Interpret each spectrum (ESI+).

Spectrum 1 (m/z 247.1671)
80.945[3];
84.043[4];
98.982[4];
107.965[7];
124.088[100] C6H10N3+;
125.091[12];
126.012[3];
135.990[4];
148.087[7] C8H10N3+ (C4H9N3 lost);
153.053[7];
162.104[4];
162.908[6];
165.116[15];
173.114[2];
179.066[2];
189.112[6] C10H13N4+ (C2H6N2 lost);
206.142[5];
230.153[3]
-> Tentative composition C12H19N6+. A better scan would help confirm this. (p = 0.90). Eluted at 8.7 min.

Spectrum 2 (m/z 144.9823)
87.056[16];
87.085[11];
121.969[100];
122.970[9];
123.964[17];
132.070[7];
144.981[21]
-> Reads as inorganic or metal-containing ion. (p = 0.80). Eluted at 8.9 min.

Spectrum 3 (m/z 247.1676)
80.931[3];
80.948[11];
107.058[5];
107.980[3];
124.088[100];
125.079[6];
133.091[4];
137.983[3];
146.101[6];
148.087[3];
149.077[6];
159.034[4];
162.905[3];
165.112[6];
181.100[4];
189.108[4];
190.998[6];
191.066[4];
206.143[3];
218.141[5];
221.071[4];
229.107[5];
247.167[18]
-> Ion formula C12H19N6+; adduct and structure open. A better scan would help confirm this. Eluted at 9.2 min.

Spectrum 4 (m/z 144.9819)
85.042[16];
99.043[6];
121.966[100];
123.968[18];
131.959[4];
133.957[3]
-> Reads as inorganic or metal-containing ion. (p = 0.80). Eluted at 9.1 min.

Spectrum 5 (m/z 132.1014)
86.096[100] C5H12N+ (CH2O2 lost);
92.966[5];
97.013[8];
98.008[7];
106.019[7];
109.024[12];
132.103[33] C6H14NO2+ (precursor)
-> [M+H]+ of C6H13NO2; a weak lead is Leucine, CC(C)CC(N)C(=O)O or something close to it. (p = 0.51). Eluted at 8.5 min.
Chance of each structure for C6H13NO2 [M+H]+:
Leucine, CC(C)CC(N)C(=O)O (51%)
Isoleucine, CCC(C)C(N)C(=O)O (7%)
something else (42%)

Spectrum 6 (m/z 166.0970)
83.061[2];
84.044[7] C4H6NO+ (C4H6N2 lost);
95.059[2];
107.060[4] C6H7N2+ (C2H5NO lost);
108.068[2];
111.070[2];
114.031[2];
120.080[15];
121.061[4];
121.085[6];
124.086[84] C6H10N3+ (C2H2O lost);
125.071[10] C6H9N2O+ (C2H3N lost);
125.088[7];
126.068[2];
139.087[2];
148.087[6] C8H10N3+ (H2O lost);
149.068[4];
166.097[100] C8H12N3O+ (precursor)
-> Ion C8H12N3O+, likely [M+H]+ of C8H11N3O; structure open. (p = 0.83). Eluted at 8.7 min.

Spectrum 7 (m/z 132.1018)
86.097[100] C5H12N+ (CH2O2 lost);
87.099[8];
97.010[23];
97.999[9];
106.018[8];
110.014[8];
121.022[11];
124.944[6];
132.102[36] C6H14NO2+ (precursor)
-> Ion C6H14NO2+, likely [M+H]+ of C6H13NO2; structure open. Class: Carboxylic acids and derivatives. A better scan would help confirm this. (p = 0.93). Eluted at 8.5 min.
Chance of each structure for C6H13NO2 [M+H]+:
Leucine, CC(C)CC(N)C(=O)O (47%)
Isoleucine, CCC(C)C(N)C(=O)O (6%)
something else (47%)

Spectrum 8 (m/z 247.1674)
80.950[5];
107.969[7];
124.087[100] C6H10N3+;
125.084[8];
133.059[7];
148.087[17] C8H10N3+ (C4H9N3 lost);
149.110[8];
150.121[6];
161.083[7] C8H9N4+ (C4H10N2 lost);
165.077[6];
171.114[6];
181.089[8];
188.072[5];
189.114[14] C10H13N4+ (C2H6N2 lost);
190.126[6];
205.101[5];
206.140[5] C10H16N5+ (C2H3N lost);
217.085[4];
247.164[19] C12H19N6+ (precursor)
-> Tentative composition C12H19N6+. A better scan would help confirm this. (p = 0.90). Eluted at 8.7 min.

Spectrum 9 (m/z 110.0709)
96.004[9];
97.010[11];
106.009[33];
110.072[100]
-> Ion formula C5H8N3+; adduct and structure open. A better scan would help confirm this. Eluted at 8.3 min.

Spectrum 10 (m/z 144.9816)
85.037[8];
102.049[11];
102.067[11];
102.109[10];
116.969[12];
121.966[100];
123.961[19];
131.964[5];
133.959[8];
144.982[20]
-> Reads as inorganic or metal-containing ion. (p = 0.80). Eluted at 9.2 min.

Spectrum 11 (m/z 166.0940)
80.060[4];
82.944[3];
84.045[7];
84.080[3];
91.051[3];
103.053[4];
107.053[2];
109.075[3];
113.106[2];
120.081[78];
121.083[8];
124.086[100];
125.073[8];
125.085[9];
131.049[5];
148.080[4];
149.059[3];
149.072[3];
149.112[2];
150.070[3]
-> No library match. No formula scored well. Small ions: 84.045 C4H6NO+. Eluted at 9.2 min.

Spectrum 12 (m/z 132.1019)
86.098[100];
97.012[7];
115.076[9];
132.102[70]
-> Ion formula C6H14NO2+; adduct and structure open. A better scan would help confirm this. Eluted at 9.0 min.

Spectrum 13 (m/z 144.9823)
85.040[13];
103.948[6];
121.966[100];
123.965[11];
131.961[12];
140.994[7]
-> Reads as inorganic or metal-containing ion. (p = 0.80). Eluted at 8.9 min.

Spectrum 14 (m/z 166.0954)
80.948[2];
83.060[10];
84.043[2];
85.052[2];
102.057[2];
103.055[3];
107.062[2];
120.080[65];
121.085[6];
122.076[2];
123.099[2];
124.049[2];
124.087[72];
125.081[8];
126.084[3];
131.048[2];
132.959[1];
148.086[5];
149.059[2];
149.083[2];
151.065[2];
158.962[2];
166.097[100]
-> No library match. No formula scored well. Small ions: 148.086 C8H10N3+, 120.080 C8H10N+, 83.060 C4H7N2+. Possible markers: 120.080 (phenylalanine immonium). Eluted at 9.2 min.

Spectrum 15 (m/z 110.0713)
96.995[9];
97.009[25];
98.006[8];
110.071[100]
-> Tentative composition C5H8N3+. Eluted at 8.8 min.

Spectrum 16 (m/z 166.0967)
80.951[2];
83.062[4];
83.080[2];
84.044[8] C4H6NO+ (C4H6N2 lost);
85.047[2];
96.062[2];
111.093[2];
120.081[14];
121.087[2];
122.084[2];
123.059[2];
123.093[2];
124.087[72] C6H10N3+ (C2H2O lost);
125.071[12] C6H9N2O+ (C2H3N lost);
125.089[8];
126.081[4];
139.093[2];
139.116[3];
148.088[8];
151.069[2];
166.097[100] C8H12N3O+ (precursor)
-> Tentative composition C8H12N3O+. A better scan would help confirm this. (p = 0.64). Eluted at 8.6 min.

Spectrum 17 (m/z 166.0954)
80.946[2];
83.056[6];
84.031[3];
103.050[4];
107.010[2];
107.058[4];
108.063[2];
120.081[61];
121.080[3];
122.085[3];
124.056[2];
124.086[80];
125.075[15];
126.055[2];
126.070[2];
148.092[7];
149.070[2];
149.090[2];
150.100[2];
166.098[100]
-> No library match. No formula scored well. Small ions: 120.081 C8H10N+. Possible markers: 120.081 (phenylalanine immonium). Eluted at 9.2 min.

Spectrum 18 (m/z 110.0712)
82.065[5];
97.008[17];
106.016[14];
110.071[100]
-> Ion formula C5H8N3+; adduct and structure open. A better scan would help confirm this. Eluted at 8.8 min.

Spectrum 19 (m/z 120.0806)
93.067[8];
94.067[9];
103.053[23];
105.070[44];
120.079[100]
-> Ion formula C8H10N+; adduct and structure open. Eluted at 9.1 min.

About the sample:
Organism or sample type: Escherichia coli
Mass spectrometer: maXis 4G
Preparation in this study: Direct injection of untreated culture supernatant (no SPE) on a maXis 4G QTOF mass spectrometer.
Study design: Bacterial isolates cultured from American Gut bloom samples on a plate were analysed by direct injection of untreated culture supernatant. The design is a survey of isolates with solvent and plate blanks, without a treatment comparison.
Material: culture supernatant
Extract: untreated, no SPE
Setting: American Gut bloom isolates
Method: direct injection, maXis 4G
Project: AMG Bloom Attack untreated supernatant
